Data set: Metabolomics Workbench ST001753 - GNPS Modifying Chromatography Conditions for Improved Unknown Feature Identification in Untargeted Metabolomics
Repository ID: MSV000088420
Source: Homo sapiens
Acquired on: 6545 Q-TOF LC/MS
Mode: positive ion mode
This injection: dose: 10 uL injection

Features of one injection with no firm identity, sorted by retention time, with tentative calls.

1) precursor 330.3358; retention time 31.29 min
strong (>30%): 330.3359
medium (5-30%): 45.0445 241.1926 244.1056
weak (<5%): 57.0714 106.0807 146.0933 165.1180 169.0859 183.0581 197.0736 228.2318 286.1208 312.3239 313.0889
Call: Ion formula probably C20H44NO2+.

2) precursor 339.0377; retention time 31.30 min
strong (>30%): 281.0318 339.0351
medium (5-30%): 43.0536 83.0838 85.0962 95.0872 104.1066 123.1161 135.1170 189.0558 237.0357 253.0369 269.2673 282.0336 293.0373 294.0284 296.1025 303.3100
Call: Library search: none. No formula scored well. Neutral losses: C3H2O3 to 253.0369. By mass alone: 135.1170 C10H15+, 123.1161 C9H15+, 104.1066 C5H14NO+, 43.0536 C3H7+. Commonly read as 104.1066 (choline), though other structures fit.

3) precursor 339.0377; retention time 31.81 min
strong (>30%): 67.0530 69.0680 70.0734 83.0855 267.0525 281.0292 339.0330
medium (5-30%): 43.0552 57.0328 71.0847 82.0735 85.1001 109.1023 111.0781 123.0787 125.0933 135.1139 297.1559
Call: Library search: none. No formula scored well. By mass alone: 83.0855 C6H11+, 57.0328 C3H5O+.

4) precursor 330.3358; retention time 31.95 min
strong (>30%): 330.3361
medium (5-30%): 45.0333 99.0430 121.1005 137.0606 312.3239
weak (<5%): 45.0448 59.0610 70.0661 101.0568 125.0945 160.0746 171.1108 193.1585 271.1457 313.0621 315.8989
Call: Ion formula probably C20H44NO2+.

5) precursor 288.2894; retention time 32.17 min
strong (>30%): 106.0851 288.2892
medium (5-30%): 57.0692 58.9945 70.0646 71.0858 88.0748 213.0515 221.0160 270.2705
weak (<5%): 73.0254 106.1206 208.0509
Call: The ion is C17H38NO2+.

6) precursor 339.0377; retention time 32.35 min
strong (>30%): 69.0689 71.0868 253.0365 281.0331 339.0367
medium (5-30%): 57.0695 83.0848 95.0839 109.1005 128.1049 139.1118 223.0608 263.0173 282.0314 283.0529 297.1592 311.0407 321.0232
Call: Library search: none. No formula scored well. Neutral losses: C3H2O3 to 253.0365. By mass alone: 109.1005 C8H13+, 83.0848 C6H11+, 57.0695 C4H9+.

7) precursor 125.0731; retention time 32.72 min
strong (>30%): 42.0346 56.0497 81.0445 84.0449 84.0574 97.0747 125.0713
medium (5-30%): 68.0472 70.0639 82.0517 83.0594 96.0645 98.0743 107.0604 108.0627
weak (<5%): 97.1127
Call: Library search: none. No formula scored well. By mass alone: 84.0449 C4H6NO+, 56.0497 C3H6N+. Commonly read as 84.0449 (glutamate or glutamine fragment), though other structures fit.

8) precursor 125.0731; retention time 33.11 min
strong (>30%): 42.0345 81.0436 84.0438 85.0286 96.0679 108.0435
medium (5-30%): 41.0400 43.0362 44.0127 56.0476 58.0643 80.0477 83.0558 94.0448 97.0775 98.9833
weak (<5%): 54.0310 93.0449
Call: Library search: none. No formula scored well. Neutral losses: CO to 97.0775.

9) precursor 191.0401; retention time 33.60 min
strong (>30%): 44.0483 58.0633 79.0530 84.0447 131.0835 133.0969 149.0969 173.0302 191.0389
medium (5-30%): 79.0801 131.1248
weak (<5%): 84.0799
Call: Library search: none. No formula scored well. Neutral losses: H2O to 173.0302.

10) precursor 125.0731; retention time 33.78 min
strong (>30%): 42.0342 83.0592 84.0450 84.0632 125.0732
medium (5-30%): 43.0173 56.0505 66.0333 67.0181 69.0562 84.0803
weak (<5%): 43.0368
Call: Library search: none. No formula scored well. By mass alone: 67.0181 C4H3O+, 42.0342 C2H4N+.

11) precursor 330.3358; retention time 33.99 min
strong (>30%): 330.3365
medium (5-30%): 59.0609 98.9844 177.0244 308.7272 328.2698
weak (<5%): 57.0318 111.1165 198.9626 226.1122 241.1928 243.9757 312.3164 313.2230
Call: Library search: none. No formula scored well. By mass alone: 111.1165 C8H15+, 59.0609 C2H7N2+.

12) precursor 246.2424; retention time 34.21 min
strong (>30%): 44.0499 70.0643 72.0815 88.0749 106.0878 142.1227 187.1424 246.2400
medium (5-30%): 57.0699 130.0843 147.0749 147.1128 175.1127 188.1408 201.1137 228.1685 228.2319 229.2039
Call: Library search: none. No formula scored well. Neutral losses: H2O to 228.2319. By mass alone: 88.0749 C4H10NO+, 57.0699 C4H9+, 44.0499 C2H6N+.

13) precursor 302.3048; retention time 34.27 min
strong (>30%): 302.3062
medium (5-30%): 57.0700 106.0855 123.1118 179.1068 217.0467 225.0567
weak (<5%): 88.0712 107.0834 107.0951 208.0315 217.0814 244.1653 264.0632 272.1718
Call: The ion is C18H40NO2+.

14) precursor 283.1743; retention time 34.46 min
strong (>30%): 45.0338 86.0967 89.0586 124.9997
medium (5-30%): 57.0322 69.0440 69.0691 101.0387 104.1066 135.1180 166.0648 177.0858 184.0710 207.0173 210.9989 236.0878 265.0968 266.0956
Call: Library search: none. No formula scored well. By mass alone: 104.1066 C5H14NO+, 86.0967 C5H12N+, 69.0691 C5H9+, 69.0440 C3H5N2+, 45.0338 C2H5O+. Commonly read as 104.1066 (choline), though other structures fit.

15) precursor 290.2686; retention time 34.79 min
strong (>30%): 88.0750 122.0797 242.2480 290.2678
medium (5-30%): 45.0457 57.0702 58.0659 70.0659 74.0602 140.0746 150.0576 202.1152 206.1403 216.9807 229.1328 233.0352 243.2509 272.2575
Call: C16H36NO3+; most likely C16H35NO3 as [M+H]+. No structure assigned.
Fragment ions: m/z 57.0702 C4H9+ | m/z 58.0659 C3H8N+ | m/z 70.0659 C4H8N+ | m/z 74.0602 C3H8NO+ | m/z 88.0750 C4H10NO+ | m/z 242.2480 C15H32NO+ (CH4O2 lost) | m/z 272.2575 C16H34NO2+ (H2O lost) | m/z 290.2678 precursor

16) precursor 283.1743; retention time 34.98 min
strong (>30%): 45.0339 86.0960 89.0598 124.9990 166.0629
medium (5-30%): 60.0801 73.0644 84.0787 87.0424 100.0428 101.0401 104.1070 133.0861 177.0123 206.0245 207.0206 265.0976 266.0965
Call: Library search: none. No formula scored well. By mass alone: 133.0861 C6H13O3+, 104.1070 C5H14NO+, 89.0598 C4H9O2+, 86.0960 C5H12N+, 73.0644 C4H9O+, 60.0801 C3H10N+, 45.0339 C2H5O+. Commonly read as 89.0598 (polyethylene glycol unit), though other structures fit.

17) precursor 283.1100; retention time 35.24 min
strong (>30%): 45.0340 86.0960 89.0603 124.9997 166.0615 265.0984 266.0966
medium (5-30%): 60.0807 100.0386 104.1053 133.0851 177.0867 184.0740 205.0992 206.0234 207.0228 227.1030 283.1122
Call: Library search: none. No formula scored well. Neutral losses: H2O to 265.0984. By mass alone: 100.0386 C4H6NO2+, 86.0960 C5H12N+, 60.0807 C3H10N+, 45.0340 C2H5O+.

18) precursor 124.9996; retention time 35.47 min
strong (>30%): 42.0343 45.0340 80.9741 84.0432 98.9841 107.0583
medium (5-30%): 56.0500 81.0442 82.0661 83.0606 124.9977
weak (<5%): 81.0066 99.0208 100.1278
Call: Ion formula probably C2H6O4P+. May be an in-source fragment.
Fragment ions: m/z 45.0340 C2H5O+ (HPO3 lost) | m/z 80.9741 H2O3P+ (C2H4O lost) | m/z 98.9841 H4O4P+ (C2H2 lost)

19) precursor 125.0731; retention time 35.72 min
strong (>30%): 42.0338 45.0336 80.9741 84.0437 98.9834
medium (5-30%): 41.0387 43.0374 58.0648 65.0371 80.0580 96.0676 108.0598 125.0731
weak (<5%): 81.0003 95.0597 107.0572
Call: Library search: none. No formula scored well.

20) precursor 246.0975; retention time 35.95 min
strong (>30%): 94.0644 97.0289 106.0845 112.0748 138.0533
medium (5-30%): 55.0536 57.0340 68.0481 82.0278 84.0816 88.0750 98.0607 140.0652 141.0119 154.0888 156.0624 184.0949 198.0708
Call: Ion formula probably C10H16NO6+. A better scan would help confirm this.
Fragment ions: m/z 55.0536 C4H7+ | m/z 57.0340 C3H5O+ | m/z 82.0278 C4H4NO+ | m/z 84.0816 C5H10N+ | m/z 88.0750 C4H10NO+ | m/z 94.0644 C6H8N+ | m/z 97.0289 C5H5O2+ | m/z 98.0607 C5H8NO+ | m/z 112.0748 C6H10NO+

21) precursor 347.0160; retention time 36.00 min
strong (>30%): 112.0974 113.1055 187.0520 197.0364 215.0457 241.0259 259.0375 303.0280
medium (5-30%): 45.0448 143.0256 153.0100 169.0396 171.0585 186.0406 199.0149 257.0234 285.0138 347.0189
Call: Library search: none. No formula scored well.

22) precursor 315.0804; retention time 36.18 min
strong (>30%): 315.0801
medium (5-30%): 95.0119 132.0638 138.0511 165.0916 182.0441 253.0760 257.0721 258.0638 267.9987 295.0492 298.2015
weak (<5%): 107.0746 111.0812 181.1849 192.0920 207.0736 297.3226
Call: Ion formula probably C10H16N2NaO8+. A better scan would help confirm this.

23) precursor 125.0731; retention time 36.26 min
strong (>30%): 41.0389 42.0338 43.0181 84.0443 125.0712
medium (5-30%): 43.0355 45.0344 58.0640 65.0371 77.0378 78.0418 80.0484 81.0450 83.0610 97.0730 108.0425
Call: Ion formula probably C6H9N2O+.
Fragment ions: m/z 41.0389 C3H5+ (C3H4N2O lost) | m/z 42.0338 C2H4N+ (C4H5NO lost) | m/z 43.0181 C2H3O+ (C4H6N2 lost) | m/z 45.0344 C2H5O+ (C4H4N2 lost) | m/z 80.0484 C5H6N+ (CH3NO lost) | m/z 81.0450 C4H5N2+ (C2H4O lost) | m/z 83.0610 C4H7N2+ (C2H2O lost) | m/z 84.0443 C4H6NO+ (C2H3N lost) | m/z 125.0712 precursor

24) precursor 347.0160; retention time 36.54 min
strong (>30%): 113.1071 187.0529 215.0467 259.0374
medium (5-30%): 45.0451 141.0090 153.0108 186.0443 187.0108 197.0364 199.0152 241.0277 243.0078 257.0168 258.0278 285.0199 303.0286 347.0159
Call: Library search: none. Candidate ion formulas, none certain: C9H14N2NaO7P2+, score 0.22. By mass alone: 113.1071 C6H13N2+.

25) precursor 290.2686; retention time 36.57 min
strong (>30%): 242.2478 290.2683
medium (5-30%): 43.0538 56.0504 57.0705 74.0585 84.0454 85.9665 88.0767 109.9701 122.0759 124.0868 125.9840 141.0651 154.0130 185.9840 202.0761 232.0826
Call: The ion is C16H36NO3+.
